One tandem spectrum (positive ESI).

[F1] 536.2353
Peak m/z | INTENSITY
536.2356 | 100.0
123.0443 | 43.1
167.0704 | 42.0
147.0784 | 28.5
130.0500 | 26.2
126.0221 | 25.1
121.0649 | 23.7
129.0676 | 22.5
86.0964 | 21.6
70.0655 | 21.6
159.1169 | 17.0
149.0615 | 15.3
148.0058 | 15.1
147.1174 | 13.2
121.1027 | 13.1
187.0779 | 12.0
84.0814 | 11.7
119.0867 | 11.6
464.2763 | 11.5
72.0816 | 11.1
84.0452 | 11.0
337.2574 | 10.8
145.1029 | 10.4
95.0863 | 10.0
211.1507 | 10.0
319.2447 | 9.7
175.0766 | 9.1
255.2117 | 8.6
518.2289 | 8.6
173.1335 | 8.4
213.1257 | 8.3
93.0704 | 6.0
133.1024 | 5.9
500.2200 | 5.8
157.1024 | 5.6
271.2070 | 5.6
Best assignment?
Low-mass fragments fit 173.1335 C13H17+, 159.1169 C12H15+, 157.1024 C12H13+, 147.1174 C11H15+, 133.1024 C10H13+, 130.0500 C5H8NO3+, 119.0867 C9H11+, 95.0863 C7H11+, 93.0704 C7H9+, 86.0964 C5H12N+, 84.0814 C5H10N+, 84.0452 C4H6NO+, 72.0816 C4H10N+, 70.0655 C4H8N+. Possible markers: 86.0964 (leucine or isoleucine immonium), 84.0814 (lysine or pipecolate immonium), 84.0452 (glutamate or glutamine fragment). No confident formula. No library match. Retention time: 206 s.

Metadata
Species: Mus musculus
Mass spectrometer: Q-Exactive
Preparation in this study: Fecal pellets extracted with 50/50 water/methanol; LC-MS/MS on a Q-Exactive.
Sample metadata: genotype: LDLR knockout; extract: 50/50 water/methanol; dose: 8 weeks; medium: high-fat diet; time: collection 14; cage: 2; treatment: intermittent hypoxia (IHH); material: feces; latitude and longitude as deposited: 32.84 N, 117.26 W; setting: In chamber
Project: Mouse Fecal Metabolites
Tags: Mouse, Fecal, Feces
